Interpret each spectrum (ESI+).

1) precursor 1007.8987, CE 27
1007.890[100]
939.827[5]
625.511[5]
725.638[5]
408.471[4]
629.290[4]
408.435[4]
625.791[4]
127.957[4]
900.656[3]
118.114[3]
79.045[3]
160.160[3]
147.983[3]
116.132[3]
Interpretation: Ion formula C64H120NaO6+; adduct and structure open. This ion alone may not settle the call. RT 997 s.

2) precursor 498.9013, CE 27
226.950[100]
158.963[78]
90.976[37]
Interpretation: Reads as inorganic or metal-containing ion. RT 997 s.

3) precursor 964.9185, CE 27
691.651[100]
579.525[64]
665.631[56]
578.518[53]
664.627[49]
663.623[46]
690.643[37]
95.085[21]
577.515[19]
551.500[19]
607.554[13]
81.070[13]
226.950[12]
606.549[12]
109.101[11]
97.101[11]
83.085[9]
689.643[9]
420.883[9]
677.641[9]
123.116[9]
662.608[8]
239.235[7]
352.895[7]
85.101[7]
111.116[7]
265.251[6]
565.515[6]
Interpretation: Tentative composition C61H120NO6+. What was isolated is the M+2 isotope of that ion. RT 998 s.

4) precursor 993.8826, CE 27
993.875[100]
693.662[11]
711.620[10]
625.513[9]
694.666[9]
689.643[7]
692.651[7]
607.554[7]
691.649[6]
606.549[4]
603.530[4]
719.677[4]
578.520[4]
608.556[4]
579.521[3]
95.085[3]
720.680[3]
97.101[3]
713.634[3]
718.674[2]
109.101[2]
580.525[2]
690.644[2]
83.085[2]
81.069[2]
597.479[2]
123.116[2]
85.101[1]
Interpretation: Tentative composition C63H118NaO6+. RT 1000 s.
Peak formulas, by exact mass: 993.875 C63H118NaO6+ precursor; 691.649 C43H88NaO4+; 625.513 C39H70NaO4+; 597.479 C37H66NaO4+; 123.116 C9H15+; 109.101 C8H13+; 97.101 C7H13+; 95.085 C7H11+; 85.101 C6H13+; 83.085 C6H11+; 81.069 C6H9+

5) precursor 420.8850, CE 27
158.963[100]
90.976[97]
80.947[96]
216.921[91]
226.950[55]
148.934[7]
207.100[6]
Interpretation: Reads as inorganic or metal-containing ion. RT 1000 s.

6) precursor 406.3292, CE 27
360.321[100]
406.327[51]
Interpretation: Tentative composition C23H45NNaO3+. A better scan would help confirm this. RT 1000 s.
Peak formulas, by exact mass: 406.327 C23H45NNaO3+ precursor; 360.321 C22H43NNaO+
Structure candidates for C23H45NO3 [M+Na]+, most likely first: Serinolamide A, CCCCCCCCCCCCCC=CCCC(=O)N(C)C(CO)COC 0.12; none of these 0.88

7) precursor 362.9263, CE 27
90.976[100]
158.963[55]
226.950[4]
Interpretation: Reads as salt cluster ion (C5H5O10Na6+). RT 1000 s.

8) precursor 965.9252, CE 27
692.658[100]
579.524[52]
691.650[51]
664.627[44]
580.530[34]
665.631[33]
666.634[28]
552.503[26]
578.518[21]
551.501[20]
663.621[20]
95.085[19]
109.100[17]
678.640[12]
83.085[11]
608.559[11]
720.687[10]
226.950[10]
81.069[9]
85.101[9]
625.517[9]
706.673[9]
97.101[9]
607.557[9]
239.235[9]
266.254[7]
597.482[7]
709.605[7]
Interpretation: Ion formula C60H121N2O6+; adduct and structure open. This ion alone may not settle the call. RT 1001 s.
Peak formulas, by exact mass: 720.687 C46H90NO4+; 691.650 C45H87O4+; 678.640 C43H84NO4+; 666.634 C42H84NO4+; 663.621 C43H83O4+; 608.559 C38H74NO4+; 580.530 C36H70NO4+; 551.501 C35H67O4+; 239.235 C16H31O+; 109.100 C8H13+; 97.101 C7H13+; 95.085 C7H11+; 85.101 C6H13+; 83.085 C6H11+; 81.069 C6H9+

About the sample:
Sample origin: Helicoverpa armigera
MS platform: Thermo Fusion Tribrid Orbitrap
Medium: artificial diet
Method: positive mode
Time: mid response (12-24 h)
Treatment: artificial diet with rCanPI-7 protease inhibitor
Material: whole larvae
Sample: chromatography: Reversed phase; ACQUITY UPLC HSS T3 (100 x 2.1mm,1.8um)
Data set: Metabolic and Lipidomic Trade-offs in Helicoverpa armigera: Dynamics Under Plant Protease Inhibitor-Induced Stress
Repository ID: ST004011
